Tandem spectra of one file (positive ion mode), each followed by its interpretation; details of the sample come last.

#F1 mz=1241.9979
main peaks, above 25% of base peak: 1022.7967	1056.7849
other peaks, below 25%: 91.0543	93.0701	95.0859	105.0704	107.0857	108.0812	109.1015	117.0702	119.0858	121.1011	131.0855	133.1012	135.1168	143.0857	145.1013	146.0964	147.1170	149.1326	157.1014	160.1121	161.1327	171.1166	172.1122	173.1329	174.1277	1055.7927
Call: Fragments with one fitting formula: 147.1170 C11H15+, 145.1013 C11H13+, 133.1012 C10H13+, 131.0855 C10H11+, 119.0858 C9H11+, 107.0857 C8H11+, 105.0704 C8H9+, 95.0859 C7H11+, 93.0701 C7H9+, 91.0543 C7H7+. tR 13.6 min.

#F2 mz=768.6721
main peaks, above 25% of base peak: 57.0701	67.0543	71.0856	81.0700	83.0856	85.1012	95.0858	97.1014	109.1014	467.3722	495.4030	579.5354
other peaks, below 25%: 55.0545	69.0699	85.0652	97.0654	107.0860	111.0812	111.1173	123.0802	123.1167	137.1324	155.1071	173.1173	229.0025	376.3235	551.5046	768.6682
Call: Best ion formula, uncertain: C46H90NO7+. tR 13.9 min.
Peak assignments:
  55.0545 C4H7+
  57.0701 C4H9+
  67.0543 C5H7+
  69.0699 C5H9+
  71.0856 C5H11+
  81.0700 C6H9+
  83.0856 C6H11+
  85.0652 C5H9O+
  85.1012 C6H13+
  95.0858 C7H11+
  97.0654 C6H9O+
  97.1014 C7H13+
  107.0860 C8H11+
  109.1014 C8H13+
  111.0812 C7H11O+
  111.1173 C8H15+
  123.1167 C9H15+
  137.1324 C10H17+
  155.1071 C9H15O2+
  173.1173 C9H17O3+
  467.3722 C28H51O5+
  495.4030 C30H55O5+
  551.5046 C35H67O4+
  579.5354 C37H71O4+
  768.6682 C46H90NO7+ precursor

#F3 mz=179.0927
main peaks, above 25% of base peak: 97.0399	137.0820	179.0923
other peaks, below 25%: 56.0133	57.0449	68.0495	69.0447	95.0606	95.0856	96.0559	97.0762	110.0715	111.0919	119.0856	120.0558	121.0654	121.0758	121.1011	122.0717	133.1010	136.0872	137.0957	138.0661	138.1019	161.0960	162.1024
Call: Ion C8H11N4O+, likely [M+H]+ of C8H10N4O; structure open. Confidence 0.78. tR 13.8 min.
Peak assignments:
  56.0133 C2H2NO+
  68.0495 C4H6N+
  95.0606 C5H7N2+ loss of C3H4N2O
  97.0399 C4H5N2O+ loss of C4H6N2
  97.0762 C5H9N2+ loss of C3H2N2O
  110.0715 C5H8N3+ loss of C3H3NO
  136.0872 C7H10N3+ loss of HNCO
  137.0820 C6H9N4+ loss of C2H2O
  137.0957 C7H11N3+•
  138.0661 C6H8N3O+ loss of C2H3N
  179.0923 C8H11N4O+ precursor
Structure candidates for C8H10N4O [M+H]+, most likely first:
  N-[(Z)-1-pyrazin-2-ylethylideneamino]acetamide, CC(=O)NN=C(C)c1cnccn1 0.10
  something else 0.90

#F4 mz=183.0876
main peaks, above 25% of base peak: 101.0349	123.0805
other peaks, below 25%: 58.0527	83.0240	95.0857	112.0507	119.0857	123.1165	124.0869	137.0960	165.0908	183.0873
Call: Best ion formula, uncertain: C7H11N4O2+. The call may need more than this one scan. Confidence 0.57. tR 13.8 min.
Peak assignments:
  83.0240 C3H3N2O+
  101.0349 C3H5N2O2+ loss of C4H6N2
  183.0873 C7H11N4O2+ precursor

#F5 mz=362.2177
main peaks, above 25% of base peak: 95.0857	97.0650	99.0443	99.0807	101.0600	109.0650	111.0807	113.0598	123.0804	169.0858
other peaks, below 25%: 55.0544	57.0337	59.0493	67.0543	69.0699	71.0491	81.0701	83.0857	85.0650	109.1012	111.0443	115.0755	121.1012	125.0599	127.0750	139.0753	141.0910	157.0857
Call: Ion C17H32NO7+, likely [M+NH4]+ of C17H28O7; structure open. Confidence 0.86. tR 13.7 min.
Peak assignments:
  55.0544 C4H7+
  57.0337 C3H5O+
  59.0493 C3H7O+
  67.0543 C5H7+
  69.0699 C5H9+
  71.0491 C4H7O+
  81.0701 C6H9+
  83.0857 C6H11+
  85.0650 C5H9O+
  95.0857 C7H11+
  97.0650 C6H9O+
  99.0443 C5H7O2+
  99.0807 C6H11O+
  101.0600 C5H9O2+
  109.0650 C7H9O+
  109.1012 C8H13+
  111.0443 C6H7O2+
  111.0807 C7H11O+
  113.0598 C6H9O2+
  115.0755 C6H11O2+
  125.0599 C7H9O2+
  127.0750 C7H11O2+
  139.0753 C8H11O2+
  141.0910 C8H13O2+
  157.0857 C8H13O3+
  169.0858 C9H13O3+

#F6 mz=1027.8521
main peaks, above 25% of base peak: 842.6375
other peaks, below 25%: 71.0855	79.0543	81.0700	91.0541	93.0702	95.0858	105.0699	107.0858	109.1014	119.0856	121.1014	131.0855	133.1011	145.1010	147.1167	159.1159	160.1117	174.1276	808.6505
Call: Fragments with one fitting formula: 145.1010 C11H13+, 131.0855 C10H11+, 119.0856 C9H11+, 109.1014 C8H13+, 107.0858 C8H11+, 105.0699 C8H9+, 95.0858 C7H11+, 93.0702 C7H9+, 91.0541 C7H7+, 81.0700 C6H9+, 79.0543 C6H7+. tR 13.9 min.

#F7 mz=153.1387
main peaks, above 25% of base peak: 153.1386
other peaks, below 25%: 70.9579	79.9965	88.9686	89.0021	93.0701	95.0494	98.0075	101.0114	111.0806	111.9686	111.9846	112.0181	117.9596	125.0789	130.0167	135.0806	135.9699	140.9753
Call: Best ion formula, uncertain: C9H17N2+. The call may need more than this one scan. tR 14.0 min.

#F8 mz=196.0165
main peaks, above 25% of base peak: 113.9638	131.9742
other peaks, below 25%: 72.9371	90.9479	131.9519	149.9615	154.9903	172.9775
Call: Reads as inorganic or metal-containing ion. Confidence 0.80. tR 14.3 min.

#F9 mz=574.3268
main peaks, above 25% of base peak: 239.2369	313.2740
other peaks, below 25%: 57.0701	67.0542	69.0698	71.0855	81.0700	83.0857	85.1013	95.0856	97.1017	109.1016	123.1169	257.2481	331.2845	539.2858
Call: Tentatively the lipid SQMG 16:0 (C25H48O11S, [M+NH4]+). Confidence 0.68. tR 14.0 min.
Peak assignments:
  57.0701 C4H9+
  67.0542 C5H7+
  69.0698 C5H9+
  71.0855 C5H11+
  81.0700 C6H9+
  83.0857 C6H11+
  85.1013 C6H13+
  95.0856 C7H11+
  97.1017 C7H13+
  109.1016 C8H13+
  123.1169 C9H15+
  239.2369 C16H31O+
  257.2481 C16H33O2+
  313.2740 C19H37O3+
  331.2845 C19H39O4+

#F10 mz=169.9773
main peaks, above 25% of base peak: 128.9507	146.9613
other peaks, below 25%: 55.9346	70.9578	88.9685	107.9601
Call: Reads as inorganic or metal-containing ion. Confidence 0.80. tR 16.9 min.

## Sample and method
Source given for the study: environmental samples
MS platform: Q Exactive
Extract: solid phase extraction (PPL)
Method: positive mode, MS2 DDA, Q Exactive
Setting: pier surface seawater
Material: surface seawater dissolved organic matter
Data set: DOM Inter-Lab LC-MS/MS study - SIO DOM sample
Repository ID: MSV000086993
